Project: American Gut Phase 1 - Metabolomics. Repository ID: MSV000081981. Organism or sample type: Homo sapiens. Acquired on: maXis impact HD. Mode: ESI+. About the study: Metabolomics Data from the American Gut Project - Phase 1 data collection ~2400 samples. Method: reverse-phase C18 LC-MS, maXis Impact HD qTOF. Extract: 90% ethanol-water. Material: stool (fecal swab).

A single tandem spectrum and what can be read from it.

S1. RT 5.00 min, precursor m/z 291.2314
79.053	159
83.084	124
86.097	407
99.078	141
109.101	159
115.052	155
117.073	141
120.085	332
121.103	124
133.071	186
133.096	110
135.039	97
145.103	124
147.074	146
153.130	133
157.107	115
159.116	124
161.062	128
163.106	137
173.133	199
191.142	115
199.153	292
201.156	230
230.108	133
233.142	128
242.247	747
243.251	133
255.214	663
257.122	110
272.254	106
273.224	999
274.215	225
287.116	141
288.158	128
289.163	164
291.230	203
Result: Small ions: 159.116 C12H15+, 109.101 C8H13+, 86.097 C5H12N+. Commonly read as 86.097 (leucine or isoleucine immonium), though other structures fit. No confident formula. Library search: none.
